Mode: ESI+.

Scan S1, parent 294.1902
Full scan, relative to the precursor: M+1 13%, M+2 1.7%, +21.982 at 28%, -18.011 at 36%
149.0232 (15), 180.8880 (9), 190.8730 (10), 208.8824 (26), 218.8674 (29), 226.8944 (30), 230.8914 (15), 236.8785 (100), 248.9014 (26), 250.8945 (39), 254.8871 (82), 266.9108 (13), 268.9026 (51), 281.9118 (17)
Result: Likely inorganic or metal-containing ion. Retention time: 7.3 min. Energy setting: 30.

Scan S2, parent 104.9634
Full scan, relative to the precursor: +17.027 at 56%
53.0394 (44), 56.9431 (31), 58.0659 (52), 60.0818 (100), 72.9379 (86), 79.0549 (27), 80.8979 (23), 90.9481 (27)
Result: Probably not a sample metabolite as such: iron adduct ion, FeCH5O2+. Retention time: 7.3 min. Energy setting: 30.

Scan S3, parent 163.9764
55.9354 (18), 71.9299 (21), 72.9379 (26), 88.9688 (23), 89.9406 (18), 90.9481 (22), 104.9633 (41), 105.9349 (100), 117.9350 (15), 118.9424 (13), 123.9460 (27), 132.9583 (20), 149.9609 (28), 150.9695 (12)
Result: Likely inorganic or metal-containing ion. Retention time: 7.3 min. Energy setting: 30.

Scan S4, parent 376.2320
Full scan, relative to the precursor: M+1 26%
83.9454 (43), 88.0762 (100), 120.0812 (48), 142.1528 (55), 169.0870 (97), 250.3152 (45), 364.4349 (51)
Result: Tentative composition C18H34NO7+. A better scan would help confirm this. Retention time: 7.3 min. Energy setting: 30.
Chance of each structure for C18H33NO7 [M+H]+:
  CCCCCCCC1OCC(O)C(C(O)C(O)C(=O)N2CCOCC2)O1 20%
  CCCCCCC1(C)OCC(O)C(C(O)C(O)C(=O)N2CCOCC2)O1 7%
  CC(C)(C)OC(=O)CCOCCN(CCOCC=O)C(=O)OC(C)(C)C 4%
  none of these 69%
Fragment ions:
  88.0762 = C4H10NO+
  120.0812 = C8H10N+
  169.0870 = C9H13O3+

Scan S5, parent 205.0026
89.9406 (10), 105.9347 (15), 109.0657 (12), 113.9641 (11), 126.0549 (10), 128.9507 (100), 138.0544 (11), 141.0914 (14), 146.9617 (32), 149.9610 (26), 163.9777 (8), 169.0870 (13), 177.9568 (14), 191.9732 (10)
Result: Likely inorganic or metal-containing ion. Retention time: 7.3 min. Energy setting: 30.

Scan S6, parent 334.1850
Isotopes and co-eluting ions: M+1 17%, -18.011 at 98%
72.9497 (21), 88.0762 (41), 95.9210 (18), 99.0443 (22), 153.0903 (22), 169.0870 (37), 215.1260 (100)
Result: Tentative composition C15H28NO7+. A better scan would help confirm this. Retention time: 7.3 min. Energy setting: 30.

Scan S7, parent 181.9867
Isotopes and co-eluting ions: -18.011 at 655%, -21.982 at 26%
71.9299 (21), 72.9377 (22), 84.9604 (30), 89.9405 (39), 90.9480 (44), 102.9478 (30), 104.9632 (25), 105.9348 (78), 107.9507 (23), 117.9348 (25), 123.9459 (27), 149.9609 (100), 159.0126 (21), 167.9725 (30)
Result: Likely inorganic or metal-containing ion. Retention time: 7.3 min. Energy setting: 30.

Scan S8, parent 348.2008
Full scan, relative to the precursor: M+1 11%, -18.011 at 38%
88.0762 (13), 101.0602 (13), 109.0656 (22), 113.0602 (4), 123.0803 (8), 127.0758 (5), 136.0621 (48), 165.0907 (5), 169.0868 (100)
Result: Ion C16H30NO7+, likely [M+NH4]+ of C16H26O7; structure open. A better scan would help confirm this. Retention time: 7.3 min. Energy setting: 30.
Fragment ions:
  101.0602 = C5H9O2+
  109.0656 = C7H9O+
  113.0602 = C6H9O2+
  123.0803 = C8H11O+
  127.0758 = C7H11O2+
  165.0907 = C10H13O2+
  169.0868 = C9H13O3+

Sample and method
Species: Homo sapiens
Mass spectrometer: Agilent 6545 QTOF
Sample: material: breast cancer cells; strain: MDA-MB-231; genotype: control (empty vector); extract: 80% methanol; chromatography: Reversed phase; Agilent InfityLab Poroshell 120 SB-C18 (100 x 2.1mm, 2.7um)
Data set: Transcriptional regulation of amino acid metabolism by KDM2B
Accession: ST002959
